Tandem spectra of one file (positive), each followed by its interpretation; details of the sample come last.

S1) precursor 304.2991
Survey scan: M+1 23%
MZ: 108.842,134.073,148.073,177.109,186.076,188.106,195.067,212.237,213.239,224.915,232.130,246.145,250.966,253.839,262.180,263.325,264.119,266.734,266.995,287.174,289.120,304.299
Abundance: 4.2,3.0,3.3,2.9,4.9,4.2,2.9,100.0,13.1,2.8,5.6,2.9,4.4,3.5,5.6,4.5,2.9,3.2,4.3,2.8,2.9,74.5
ion: -,-,-,-,-,-,-,C14H30N+,-,-,-,-,-,-,-,-,-,-,-,-,-,precursor
Result: Tentatively Benzododecinium, CCCCCCCCCCCC[N+](C)(C)Cc1ccccc1 or a related isomer (C21H38N, [M]+). (p = 0.68). Retention time: 22.9 min. Energy setting: 15.
Candidates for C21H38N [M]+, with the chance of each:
Benzododecinium, CCCCCCCCCCCC[N+](C)(C)Cc1ccccc1 (36%)
other (64%)

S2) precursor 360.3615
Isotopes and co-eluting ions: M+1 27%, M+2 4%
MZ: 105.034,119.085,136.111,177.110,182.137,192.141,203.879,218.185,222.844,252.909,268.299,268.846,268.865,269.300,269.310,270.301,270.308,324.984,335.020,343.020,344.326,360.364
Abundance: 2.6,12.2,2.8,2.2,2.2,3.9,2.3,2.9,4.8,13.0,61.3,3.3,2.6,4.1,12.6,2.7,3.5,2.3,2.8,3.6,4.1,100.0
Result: Composition C25H46N+; not identified further. Retention time: 22.7 min. Energy setting: 15.

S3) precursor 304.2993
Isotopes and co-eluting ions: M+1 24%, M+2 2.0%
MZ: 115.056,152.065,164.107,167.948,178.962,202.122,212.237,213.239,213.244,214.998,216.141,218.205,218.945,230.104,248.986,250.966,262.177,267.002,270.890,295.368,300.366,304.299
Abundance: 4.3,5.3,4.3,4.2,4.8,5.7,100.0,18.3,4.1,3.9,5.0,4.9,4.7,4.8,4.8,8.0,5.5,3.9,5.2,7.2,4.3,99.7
ion: -,-,-,-,-,-,C14H30N+,-,-,-,-,-,-,-,-,-,-,-,-,-,-,precursor
Result: [M]+ of C21H38N: Benzododecinium, CCCCCCCCCCCC[N+](C)(C)Cc1ccccc1, or an isomer much like it. Likely class: Benzene and substituted derivatives. A better scan would help confirm this. (p = 0.92). Retention time: 23.9 min. Energy setting: 15.
Candidates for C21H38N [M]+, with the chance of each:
Benzododecinium, CCCCCCCCCCCC[N+](C)(C)Cc1ccccc1 (92%)
other (8%)

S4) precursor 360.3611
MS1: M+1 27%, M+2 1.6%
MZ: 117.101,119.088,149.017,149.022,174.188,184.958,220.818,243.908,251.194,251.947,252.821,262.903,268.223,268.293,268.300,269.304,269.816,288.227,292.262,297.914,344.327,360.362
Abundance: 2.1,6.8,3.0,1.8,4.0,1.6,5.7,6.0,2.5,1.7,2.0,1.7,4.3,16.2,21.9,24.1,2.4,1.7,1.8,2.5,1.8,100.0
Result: Tentative composition C25H46N+. Retention time: 23.5 min. Energy setting: 15.

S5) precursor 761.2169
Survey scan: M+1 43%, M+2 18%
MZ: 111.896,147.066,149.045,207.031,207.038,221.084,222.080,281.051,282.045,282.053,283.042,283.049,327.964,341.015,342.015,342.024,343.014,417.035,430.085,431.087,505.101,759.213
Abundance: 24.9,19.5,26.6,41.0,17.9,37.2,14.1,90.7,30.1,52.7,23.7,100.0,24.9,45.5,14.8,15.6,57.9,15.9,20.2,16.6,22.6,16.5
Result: Likely siloxane background ion. (p = 0.95). Retention time: 23.1 min. Energy setting: 15.

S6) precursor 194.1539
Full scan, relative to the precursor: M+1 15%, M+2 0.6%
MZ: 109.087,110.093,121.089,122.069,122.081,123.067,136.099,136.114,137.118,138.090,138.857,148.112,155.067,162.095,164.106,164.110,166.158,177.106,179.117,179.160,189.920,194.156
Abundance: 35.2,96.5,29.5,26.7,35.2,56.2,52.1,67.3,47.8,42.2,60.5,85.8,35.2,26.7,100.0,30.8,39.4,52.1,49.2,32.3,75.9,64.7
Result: Tentative composition C12H20NO+. A better scan would help confirm this. Some main peaks are unassigned, so the spectrum may be mixed. Retention time: 24.0 min. Energy setting: 15.

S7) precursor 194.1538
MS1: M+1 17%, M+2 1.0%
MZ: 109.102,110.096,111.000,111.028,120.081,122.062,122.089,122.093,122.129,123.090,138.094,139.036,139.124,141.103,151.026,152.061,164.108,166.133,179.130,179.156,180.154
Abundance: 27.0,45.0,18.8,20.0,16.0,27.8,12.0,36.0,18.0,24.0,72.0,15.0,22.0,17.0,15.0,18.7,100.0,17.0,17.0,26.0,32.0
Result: Tentative composition C12H20NO+. A better scan would help confirm this. Some main peaks are unassigned, so the spectrum may be mixed. Retention time: 23.7 min. Energy setting: 15.

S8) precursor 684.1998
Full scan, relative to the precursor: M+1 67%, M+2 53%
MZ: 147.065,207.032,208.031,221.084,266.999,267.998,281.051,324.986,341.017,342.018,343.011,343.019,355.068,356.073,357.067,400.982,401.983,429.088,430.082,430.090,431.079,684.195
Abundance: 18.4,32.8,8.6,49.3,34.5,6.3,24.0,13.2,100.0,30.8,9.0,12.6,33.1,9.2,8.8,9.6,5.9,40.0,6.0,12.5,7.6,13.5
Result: Small ions: 147.065 C6H11O4+. No confident formula. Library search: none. Retention time: 24.0 min. Energy setting: 15.

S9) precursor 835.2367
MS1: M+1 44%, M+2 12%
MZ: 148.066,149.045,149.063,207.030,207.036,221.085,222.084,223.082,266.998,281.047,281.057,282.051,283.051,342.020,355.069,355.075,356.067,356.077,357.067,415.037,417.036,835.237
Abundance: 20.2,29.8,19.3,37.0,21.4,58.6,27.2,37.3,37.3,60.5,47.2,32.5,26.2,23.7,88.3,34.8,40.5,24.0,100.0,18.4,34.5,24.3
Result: Likely siloxane background ion. (p = 0.95). Retention time: 23.9 min. Energy setting: 15.

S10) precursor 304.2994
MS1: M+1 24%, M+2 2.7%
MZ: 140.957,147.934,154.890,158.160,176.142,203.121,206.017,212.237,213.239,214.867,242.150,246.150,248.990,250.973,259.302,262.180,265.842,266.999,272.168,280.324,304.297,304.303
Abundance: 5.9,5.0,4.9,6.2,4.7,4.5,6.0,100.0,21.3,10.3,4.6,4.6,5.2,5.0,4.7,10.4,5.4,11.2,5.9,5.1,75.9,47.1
ion: -,-,-,-,-,-,-,C14H30N+,-,-,-,-,-,-,-,-,-,-,-,-,precursor,precursor
Result: [M]+ of C21H38N: Benzododecinium, CCCCCCCCCCCC[N+](C)(C)Cc1ccccc1, or an isomer much like it. Likely class: Benzene and substituted derivatives. A better scan would help confirm this. (p = 0.92). Retention time: 22.6 min. Energy setting: 15.
Candidates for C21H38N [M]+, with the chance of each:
Benzododecinium, CCCCCCCCCCCC[N+](C)(C)Cc1ccccc1 (92%)
other (8%)

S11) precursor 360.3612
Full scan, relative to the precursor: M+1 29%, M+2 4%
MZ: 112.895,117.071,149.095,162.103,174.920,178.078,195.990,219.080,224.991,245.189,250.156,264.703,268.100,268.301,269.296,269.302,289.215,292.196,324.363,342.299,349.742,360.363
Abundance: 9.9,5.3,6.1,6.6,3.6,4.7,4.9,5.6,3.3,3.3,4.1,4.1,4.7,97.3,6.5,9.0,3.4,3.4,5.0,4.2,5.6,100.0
ion: -,-,-,-,-,-,-,-,-,-,-,-,-,C18H38N+,-,-,-,-,-,-,-,precursor
Result: Tentatively Cetalkonium, CCCCCCCCCCCCCCCC[N+](C)(C)Cc1ccccc1 or a related isomer (C25H46N, [M]+). Likely class: Benzene and substituted derivatives. (p = 0.56). Retention time: 23.3 min. Energy setting: 15.
Candidates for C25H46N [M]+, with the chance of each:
Cetalkonium, CCCCCCCCCCCCCCCC[N+](C)(C)Cc1ccccc1 (56%)
benzyl(trihexyl)azanium, CCCCCC[N+](CCCCCC)(CCCCCC)Cc1ccccc1 (4%)
benzyl-diethyl-tetradecylazanium, CCCCCCCCCCCCCC[N+](CC)(CC)Cc1ccccc1 (4%)
other (36%)

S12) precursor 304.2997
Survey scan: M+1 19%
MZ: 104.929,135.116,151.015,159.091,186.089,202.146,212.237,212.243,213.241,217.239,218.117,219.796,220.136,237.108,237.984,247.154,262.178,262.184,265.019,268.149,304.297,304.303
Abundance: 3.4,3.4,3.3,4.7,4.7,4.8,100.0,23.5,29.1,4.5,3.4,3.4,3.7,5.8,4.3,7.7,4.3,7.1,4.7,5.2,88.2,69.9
ion: -,-,-,-,-,-,C14H30N+,-,-,-,-,-,-,-,-,-,-,-,-,-,precursor,precursor
Result: Tentatively Benzododecinium, CCCCCCCCCCCC[N+](C)(C)Cc1ccccc1 or a related isomer (C21H38N, [M]+). Likely class: Benzene and substituted derivatives. A better scan would help confirm this. (p = 0.51). Retention time: 23.7 min. Energy setting: 15.
Candidates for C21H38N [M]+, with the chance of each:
Benzododecinium, CCCCCCCCCCCC[N+](C)(C)Cc1ccccc1 (18%)
other (82%)

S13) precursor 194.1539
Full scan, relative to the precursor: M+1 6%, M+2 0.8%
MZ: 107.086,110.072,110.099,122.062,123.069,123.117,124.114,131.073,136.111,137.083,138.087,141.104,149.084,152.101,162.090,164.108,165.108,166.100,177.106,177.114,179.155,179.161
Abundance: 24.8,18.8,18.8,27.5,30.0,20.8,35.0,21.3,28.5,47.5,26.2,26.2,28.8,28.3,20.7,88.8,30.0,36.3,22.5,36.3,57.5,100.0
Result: Tentative composition C12H20NO+. A better scan would help confirm this. Some main peaks are unassigned, so the spectrum may be mixed. Retention time: 23.5 min. Energy setting: 15.

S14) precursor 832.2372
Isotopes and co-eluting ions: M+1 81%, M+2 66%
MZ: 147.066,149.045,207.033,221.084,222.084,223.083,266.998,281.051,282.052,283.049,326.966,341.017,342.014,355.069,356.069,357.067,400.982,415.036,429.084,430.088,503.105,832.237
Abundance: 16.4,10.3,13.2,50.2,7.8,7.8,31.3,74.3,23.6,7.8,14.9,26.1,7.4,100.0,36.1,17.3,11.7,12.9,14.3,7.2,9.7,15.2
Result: Small ions: 149.045 C5H9O5+, 147.066 C6H11O4+. No confident formula. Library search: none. Retention time: 23.9 min. Energy setting: 15.

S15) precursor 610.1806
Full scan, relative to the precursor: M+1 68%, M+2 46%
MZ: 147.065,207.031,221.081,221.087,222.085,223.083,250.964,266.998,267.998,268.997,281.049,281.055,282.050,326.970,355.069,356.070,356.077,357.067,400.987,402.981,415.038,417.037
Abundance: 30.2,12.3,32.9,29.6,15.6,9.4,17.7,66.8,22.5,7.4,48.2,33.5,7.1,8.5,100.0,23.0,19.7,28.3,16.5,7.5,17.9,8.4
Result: Small ions: 147.065 C6H11O4+. No confident formula. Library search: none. Retention time: 23.0 min. Energy setting: 15.

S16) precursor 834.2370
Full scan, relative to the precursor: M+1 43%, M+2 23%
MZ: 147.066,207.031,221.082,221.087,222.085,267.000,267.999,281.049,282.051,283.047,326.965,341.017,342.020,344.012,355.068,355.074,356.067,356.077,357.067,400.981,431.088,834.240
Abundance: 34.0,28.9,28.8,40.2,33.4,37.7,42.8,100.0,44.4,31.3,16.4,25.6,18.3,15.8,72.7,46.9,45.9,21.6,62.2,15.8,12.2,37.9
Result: Small ions: 147.066 C6H11O4+. No confident formula. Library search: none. Retention time: 23.2 min. Energy setting: 15.

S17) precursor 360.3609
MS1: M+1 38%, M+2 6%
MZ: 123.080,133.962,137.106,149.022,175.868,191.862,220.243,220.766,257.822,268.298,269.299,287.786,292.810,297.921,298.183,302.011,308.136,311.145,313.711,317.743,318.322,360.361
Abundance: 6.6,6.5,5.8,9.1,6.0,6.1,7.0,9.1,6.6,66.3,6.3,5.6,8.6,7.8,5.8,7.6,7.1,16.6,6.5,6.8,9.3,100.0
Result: Tentative composition C25H46N+. Retention time: 23.8 min. Energy setting: 15.

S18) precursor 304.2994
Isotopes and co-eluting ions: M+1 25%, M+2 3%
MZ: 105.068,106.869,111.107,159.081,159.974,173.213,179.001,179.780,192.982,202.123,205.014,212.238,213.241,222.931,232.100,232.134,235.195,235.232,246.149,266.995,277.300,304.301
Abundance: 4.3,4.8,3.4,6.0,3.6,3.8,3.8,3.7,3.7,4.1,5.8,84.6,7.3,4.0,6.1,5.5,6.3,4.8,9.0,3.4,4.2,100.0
ion: -,-,-,-,-,-,-,-,-,-,-,C14H30N+,-,-,-,-,-,-,-,-,-,precursor
Result: [M]+ of C21H38N: Benzododecinium, CCCCCCCCCCCC[N+](C)(C)Cc1ccccc1, or an isomer much like it. Likely class: Benzene and substituted derivatives. A better scan would help confirm this. (p = 0.91). Retention time: 23.4 min. Energy setting: 15.
Candidates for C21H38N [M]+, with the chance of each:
Benzododecinium, CCCCCCCCCCCC[N+](C)(C)Cc1ccccc1 (91%)
other (9%)

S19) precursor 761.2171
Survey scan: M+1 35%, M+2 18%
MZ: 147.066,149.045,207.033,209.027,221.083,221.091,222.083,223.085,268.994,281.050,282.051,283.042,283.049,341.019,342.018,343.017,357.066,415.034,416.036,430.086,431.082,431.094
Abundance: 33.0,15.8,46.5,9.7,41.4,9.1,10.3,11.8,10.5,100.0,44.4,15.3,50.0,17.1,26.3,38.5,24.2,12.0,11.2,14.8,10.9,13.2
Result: Likely siloxane background ion. A better scan would help confirm this. (p = 0.93). Retention time: 22.6 min. Energy setting: 15.

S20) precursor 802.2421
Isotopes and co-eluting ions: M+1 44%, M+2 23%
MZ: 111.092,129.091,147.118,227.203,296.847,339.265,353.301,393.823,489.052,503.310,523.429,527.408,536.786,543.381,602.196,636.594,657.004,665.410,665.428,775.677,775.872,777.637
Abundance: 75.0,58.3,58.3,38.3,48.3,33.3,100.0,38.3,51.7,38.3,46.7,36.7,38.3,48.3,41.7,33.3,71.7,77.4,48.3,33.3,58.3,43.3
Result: Small ions: 129.091 C7H13O2+, 111.092 C6H11N2+. No confident formula. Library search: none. Retention time: 22.5 min. Energy setting: 15.

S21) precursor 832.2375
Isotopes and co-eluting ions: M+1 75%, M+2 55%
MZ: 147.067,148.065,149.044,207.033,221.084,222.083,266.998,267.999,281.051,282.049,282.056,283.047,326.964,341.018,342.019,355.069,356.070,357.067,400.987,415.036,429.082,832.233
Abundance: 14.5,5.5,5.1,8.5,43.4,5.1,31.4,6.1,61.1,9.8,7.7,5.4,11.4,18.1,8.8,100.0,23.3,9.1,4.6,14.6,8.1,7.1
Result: Small ions: 149.044 C5H9O5+, 147.067 C7H7N4+. No confident formula. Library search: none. Retention time: 23.4 min. Energy setting: 15.

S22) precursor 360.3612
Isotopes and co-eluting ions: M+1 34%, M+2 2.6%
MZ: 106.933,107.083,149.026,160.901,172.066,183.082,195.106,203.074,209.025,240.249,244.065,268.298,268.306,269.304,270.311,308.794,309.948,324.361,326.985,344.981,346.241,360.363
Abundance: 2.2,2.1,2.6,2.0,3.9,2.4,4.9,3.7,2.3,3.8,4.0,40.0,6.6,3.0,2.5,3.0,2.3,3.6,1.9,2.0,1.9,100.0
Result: Composition C25H46N+; not identified further. A better scan would help confirm this. Retention time: 22.5 min. Energy setting: 15.

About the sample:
Instrument: Waters SYNAPT G2-S
